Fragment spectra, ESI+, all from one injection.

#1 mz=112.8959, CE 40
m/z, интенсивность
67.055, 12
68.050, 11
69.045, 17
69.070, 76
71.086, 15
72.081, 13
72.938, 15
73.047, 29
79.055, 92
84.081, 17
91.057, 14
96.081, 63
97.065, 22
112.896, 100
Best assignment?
No formula scored well. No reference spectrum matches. Elutes at 6.8 min.

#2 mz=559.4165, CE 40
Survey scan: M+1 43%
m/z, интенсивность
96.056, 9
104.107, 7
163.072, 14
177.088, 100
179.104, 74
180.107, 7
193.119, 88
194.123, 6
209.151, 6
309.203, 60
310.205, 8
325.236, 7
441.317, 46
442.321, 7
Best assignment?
By mass alone: 104.107 C5H14NO+, 96.056 C4H6N3+. No formula scored well. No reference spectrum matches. Elutes at 6.8 min.

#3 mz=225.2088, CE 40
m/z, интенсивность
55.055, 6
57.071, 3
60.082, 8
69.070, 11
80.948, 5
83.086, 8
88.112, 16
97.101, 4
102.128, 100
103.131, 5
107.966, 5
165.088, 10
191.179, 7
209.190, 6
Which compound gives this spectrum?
By mass alone: 102.128 C6H16N+, 88.112 C5H14N+. No formula scored well. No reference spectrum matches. Elutes at 6.8 min.

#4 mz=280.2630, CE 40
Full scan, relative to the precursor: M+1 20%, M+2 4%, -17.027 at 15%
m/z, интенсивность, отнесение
55.055, 37, C4H7+
57.070, 14, C4H9+
67.055, 31, C5H7+
69.070, 48, C5H9+
81.070, 45, C6H9+ (C12H25NO lost)
83.086, 33, C6H11+ (C12H23NO lost)
93.070, 12, C7H9+ (C11H25NO lost)
95.086, 46, C7H11+ (C11H23NO lost)
97.101, 20, C7H13+ (C11H21NO lost)
109.101, 28, C8H13+ (C10H21NO lost)
123.117, 14, C9H15+ (C9H19NO lost)
245.226, 34, C18H29+ (H2O + NH3 lost)
263.236, 61, C18H31O+ (NH3 lost)
280.263, 100, precursor
Identity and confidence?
A weak lead: FA 18:2 amide, C18H33NO, [M+H]+. Confidence 0.66. Elutes at 6.8 min.

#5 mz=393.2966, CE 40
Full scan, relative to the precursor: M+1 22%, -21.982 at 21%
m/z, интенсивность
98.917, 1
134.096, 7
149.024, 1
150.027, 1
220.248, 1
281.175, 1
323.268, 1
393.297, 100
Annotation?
Ion formula C22H42NaO4+; adduct and structure open. This scan alone may not settle the call. Elutes at 6.8 min.

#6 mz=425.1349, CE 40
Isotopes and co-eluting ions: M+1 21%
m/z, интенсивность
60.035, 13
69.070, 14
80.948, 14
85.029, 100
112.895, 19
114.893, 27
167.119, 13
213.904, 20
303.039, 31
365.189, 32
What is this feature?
Tentative composition C22H26KO6+. This ion alone may not settle the call. Elutes at 6.8 min.

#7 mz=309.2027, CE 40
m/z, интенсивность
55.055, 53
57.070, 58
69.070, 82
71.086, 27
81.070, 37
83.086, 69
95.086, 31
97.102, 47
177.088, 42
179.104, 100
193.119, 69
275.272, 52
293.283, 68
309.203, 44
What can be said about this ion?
By mass alone: 97.102 C7H13+, 95.086 C7H11+, 83.086 C6H11+, 81.070 C6H9+, 71.086 C5H11+, 69.070 C5H9+, 57.070 C4H9+, 55.055 C4H7+. No formula scored well. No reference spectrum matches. Elutes at 6.8 min.

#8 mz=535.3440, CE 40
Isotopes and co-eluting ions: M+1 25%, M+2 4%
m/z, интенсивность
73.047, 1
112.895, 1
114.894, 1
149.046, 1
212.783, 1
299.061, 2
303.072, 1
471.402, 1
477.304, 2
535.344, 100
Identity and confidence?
Reads as siloxane background ion. This scan alone may not settle the call. Confidence 0.93. Elutes at 6.8 min.

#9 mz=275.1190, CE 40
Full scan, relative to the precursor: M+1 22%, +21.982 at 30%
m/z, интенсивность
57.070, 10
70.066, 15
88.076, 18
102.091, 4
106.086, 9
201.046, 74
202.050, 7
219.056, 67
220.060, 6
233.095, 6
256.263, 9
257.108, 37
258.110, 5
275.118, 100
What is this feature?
Neutral losses: H2O to 257.108, C4H8 to 219.056. By mass alone: 106.086 C4H12NO2+, 102.091 C5H12NO+, 88.076 C4H10NO+, 70.066 C4H8N+, 57.070 C4H9+. Often a marker: 70.066 (proline immonium); isomers are possible. No formula scored well. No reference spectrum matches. Elutes at 6.8 min.

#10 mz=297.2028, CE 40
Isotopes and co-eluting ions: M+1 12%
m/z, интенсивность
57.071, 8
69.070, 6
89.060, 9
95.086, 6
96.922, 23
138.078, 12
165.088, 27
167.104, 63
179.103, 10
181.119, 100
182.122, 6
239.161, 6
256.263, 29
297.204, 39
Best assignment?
By mass alone: 138.078 C5H8N5+, 95.086 C7H11+, 89.060 C4H9O2+, 69.070 C5H9+, 57.071 C4H9+. Formula candidates: C13H25N6O2+ 0.30. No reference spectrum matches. Elutes at 6.8 min.

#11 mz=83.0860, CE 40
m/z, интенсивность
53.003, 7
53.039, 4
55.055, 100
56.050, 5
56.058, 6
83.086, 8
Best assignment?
Neutral losses: C2H4 to 55.055. By mass alone: 55.055 C4H7+. No formula scored well. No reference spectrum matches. The spectrum may be mixed. Elutes at 6.8 min.

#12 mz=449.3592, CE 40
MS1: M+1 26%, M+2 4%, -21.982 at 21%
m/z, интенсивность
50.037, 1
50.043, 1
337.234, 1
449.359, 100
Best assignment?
Ion C26H50NaO4+, likely [M+Na]+ of C26H50O4; structure open. Elutes at 6.8 min.

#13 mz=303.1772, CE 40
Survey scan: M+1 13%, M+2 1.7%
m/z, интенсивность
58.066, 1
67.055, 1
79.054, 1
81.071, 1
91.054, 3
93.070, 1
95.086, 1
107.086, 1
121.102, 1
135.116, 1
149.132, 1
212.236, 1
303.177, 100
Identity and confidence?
By mass alone: 149.132 C11H17+, 121.102 C9H13+, 107.086 C8H11+, 95.086 C7H11+, 93.070 C7H9+, 91.054 C7H7+, 81.071 C6H9+, 79.054 C6H7+, 67.055 C5H7+, 58.066 C3H8N+. Often a marker: 91.054 (benzyl or tropylium); isomers are possible. No formula scored well. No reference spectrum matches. Elutes at 6.8 min.

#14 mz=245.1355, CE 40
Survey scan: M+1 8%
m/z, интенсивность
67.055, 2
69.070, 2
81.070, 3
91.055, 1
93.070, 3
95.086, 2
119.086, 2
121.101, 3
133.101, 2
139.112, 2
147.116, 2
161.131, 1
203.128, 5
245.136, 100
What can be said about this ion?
By mass alone: 147.116 C11H15+, 133.101 C10H13+, 121.101 C9H13+, 119.086 C9H11+, 95.086 C7H11+, 93.070 C7H9+, 91.055 C7H7+, 81.070 C6H9+, 69.070 C5H9+, 67.055 C5H7+. Often a marker: 91.055 (benzyl or tropylium); isomers are possible. Formula candidates: C10H22NaO5+ 0.22. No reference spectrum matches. Elutes at 6.8 min.

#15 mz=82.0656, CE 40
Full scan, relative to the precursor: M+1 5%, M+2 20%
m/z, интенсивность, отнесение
53.002, 4, 
53.039, 3, 
55.055, 100, C4H7+ (HCN lost)
80.058, 4, 
Identity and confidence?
Tentative composition C5H8N+. Confidence 0.64. Elutes at 6.8 min.

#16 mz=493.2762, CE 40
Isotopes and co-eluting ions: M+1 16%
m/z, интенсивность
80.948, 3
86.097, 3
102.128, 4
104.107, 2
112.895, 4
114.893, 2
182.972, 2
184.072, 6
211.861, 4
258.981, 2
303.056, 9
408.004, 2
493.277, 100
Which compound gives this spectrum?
By mass alone: 104.107 C5H14NO+, 102.128 C6H16N+, 86.097 C5H12N+. Often a marker: 104.107 (choline); isomers are possible. No formula scored well. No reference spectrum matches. Elutes at 6.8 min.

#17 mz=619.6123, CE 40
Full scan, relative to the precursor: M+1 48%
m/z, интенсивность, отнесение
55.055, 28, C4H7+
57.070, 23, C4H9+
69.070, 50, C5H9+
71.086, 14, C5H11+
81.070, 23, C6H9+
83.086, 25, C6H11+
95.085, 26, C7H11+
97.101, 20, C7H13+
135.117, 14, C10H15+
265.253, 14, C18H33O+
282.277, 100, 
321.314, 17, 
338.341, 100, C22H44NO+
339.346, 18, 
Identity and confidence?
Tentative composition C40H79N2O2+. Confidence 0.59. Elutes at 6.8 min.

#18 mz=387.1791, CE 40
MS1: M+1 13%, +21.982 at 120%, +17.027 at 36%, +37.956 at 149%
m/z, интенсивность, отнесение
79.055, 3, 
96.922, 2, 
103.055, 2, 
105.070, 100, C8H9+
106.073, 6, 
112.896, 2, 
177.087, 11, 
207.099, 4, 
Annotation?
Tentatively Cc1ccc(C2OC3COC(c4ccc(C)cc4)OC3C(C(O)CO)O2)cc1 (C22H26O6, [M+H]+). Confidence 0.58. Elutes at 6.8 min.
Ranked candidates for C22H26O6 [M+H]+: Cc1ccc(C2OC3COC(c4ccc(C)cc4)OC3C(C(O)CO)O2)cc1: 58%; other: 42%

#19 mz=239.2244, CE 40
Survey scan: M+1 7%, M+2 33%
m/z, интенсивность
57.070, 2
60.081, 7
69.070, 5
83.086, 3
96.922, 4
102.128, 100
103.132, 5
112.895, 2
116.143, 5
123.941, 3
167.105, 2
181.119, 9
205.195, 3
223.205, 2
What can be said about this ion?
By mass alone: 102.128 C6H16N+, 60.081 C3H10N+. No formula scored well. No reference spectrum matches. Elutes at 6.8 min.

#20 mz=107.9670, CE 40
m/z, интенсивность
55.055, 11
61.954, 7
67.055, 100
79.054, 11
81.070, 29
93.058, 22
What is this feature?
No formula scored well. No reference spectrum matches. Elutes at 6.8 min.

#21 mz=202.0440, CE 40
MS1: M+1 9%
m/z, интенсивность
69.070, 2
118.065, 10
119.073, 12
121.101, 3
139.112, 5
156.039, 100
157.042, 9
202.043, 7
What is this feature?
Ion formula C9H11ClNO2+; adduct and structure open. What was isolated is the M+2 isotope of that ion. Elutes at 6.8 min.

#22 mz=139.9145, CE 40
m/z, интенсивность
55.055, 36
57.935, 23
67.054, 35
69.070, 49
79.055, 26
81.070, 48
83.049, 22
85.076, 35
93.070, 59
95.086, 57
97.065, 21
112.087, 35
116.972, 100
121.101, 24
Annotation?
No formula scored well. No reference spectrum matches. Elutes at 6.8 min.

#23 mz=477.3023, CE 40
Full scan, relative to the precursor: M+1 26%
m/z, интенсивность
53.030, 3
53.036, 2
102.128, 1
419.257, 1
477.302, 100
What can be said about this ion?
Ion formula C22H46NaO9+; adduct and structure open. This ion alone may not settle the call. Elutes at 6.8 min.

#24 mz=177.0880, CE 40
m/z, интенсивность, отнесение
55.030, 8, C2H3N2+ (C5H6N4 lost)
56.050, 3, C3H6N+ (C4H3N5 lost)
69.045, 33, C3H5N2+ (C4H4N4 lost)
80.025, 8, C3H2N3+ (C4H7N3 lost)
82.040, 5, C3H4N3+ (C4H5N3 lost)
94.040, 4, C4H4N3+ (C3H5N3 lost)
96.056, 18, C4H6N3+ (C3H3N3 lost)
107.086, 3, 
121.101, 4, 
123.066, 4, C5H7N4+ (C2H2N2 lost)
136.062, 3, C5H6N5+ (C2H3N lost)
148.062, 5, C6H6N5+ (CH3N lost)
150.077, 3, C6H8N5+ (HCN lost)
177.088, 100, precursor
Best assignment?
Ion C7H9N6+, likely [M+H]+ of C7H8N6; structure open. Confidence 0.79. Elutes at 6.8 min.

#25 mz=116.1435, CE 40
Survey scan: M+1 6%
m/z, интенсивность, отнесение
70.066, 6, 
72.081, 2, 
74.097, 100, C4H12N+ (C3H6 lost)
75.100, 4, 
116.143, 78, precursor
What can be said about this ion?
Ion C7H18N+, likely [M+H]+ of C7H17N; structure open. Class: Organonitrogen compounds. Confidence 0.89. Elutes at 6.8 min.
Ranked candidates for C7H17N [M+H]+: Butylisopropylamine, CCCCNC(C)C: 17%; methanidyl(dipropyl)azanium, [CH2-][NH+](CCC)CCC: 3%; other: 80%

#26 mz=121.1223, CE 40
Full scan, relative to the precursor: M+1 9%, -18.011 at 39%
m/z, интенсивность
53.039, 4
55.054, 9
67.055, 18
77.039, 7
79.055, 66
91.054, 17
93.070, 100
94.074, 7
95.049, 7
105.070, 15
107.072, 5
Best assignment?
No formula scored well. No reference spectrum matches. Elutes at 6.9 min.

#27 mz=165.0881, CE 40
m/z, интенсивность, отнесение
67.055, 4, 
68.025, 8, 
69.045, 14, C3H5N2+ (C3H4N4 lost)
80.948, 25, 
81.070, 6, 
82.040, 7, C3H4N3+ (C3H5N3 lost)
95.086, 5, 
98.072, 11, C4H8N3+ (C2HN3 lost)
111.067, 7, C4H7N4+ (C2H2N2 lost)
120.081, 22, 
123.066, 5, C5H7N4+ (CH2N2 lost)
136.060, 9, 
138.077, 10, C5H8N5+ (HCN lost)
165.089, 100, precursor
Best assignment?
Tentative composition C6H9N6+. The call may need more than this one scan. Confidence 0.83. Elutes at 6.9 min.

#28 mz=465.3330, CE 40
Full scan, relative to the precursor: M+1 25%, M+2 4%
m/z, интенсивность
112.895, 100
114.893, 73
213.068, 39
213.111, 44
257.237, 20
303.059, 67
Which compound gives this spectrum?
Ion formula C26H50KO4+; adduct and structure open. This ion alone may not settle the call. Elutes at 6.9 min.

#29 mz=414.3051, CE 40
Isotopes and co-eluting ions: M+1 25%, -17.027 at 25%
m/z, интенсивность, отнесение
59.050, 15, C3H7O+
87.044, 4, C4H7O2+
89.060, 52, C4H9O2+
91.055, 5, C7H7+
103.076, 2, 
119.086, 100, C9H11+
147.101, 27, C7H15O3+
205.143, 13, C10H21O4+
263.185, 4, 
397.279, 9, C19H41O8+ (NH3 lost)
Annotation?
Ion C19H44NO8+, likely [M+NH4]+ of C19H40O8; structure open. Confidence 0.77. Elutes at 6.9 min.

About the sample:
Source: Homo sapiens
Mass spectrometer: Thermo Q Exactive HF-X Orbitrap
Study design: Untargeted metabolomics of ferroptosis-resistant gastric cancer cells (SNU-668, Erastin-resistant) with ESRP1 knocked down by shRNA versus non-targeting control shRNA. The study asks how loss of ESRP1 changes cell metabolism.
Genotype: non-targeting control shRNA
Strain: SNU-668 Erastin-resistant
Method: positive ion mode
Material: gastric cancer cells
Sample metadata: chromatography: Reversed phase; ACQUITY UPLC HSS T3 (100 x 2.1 mm, 1.8 µm)
Study: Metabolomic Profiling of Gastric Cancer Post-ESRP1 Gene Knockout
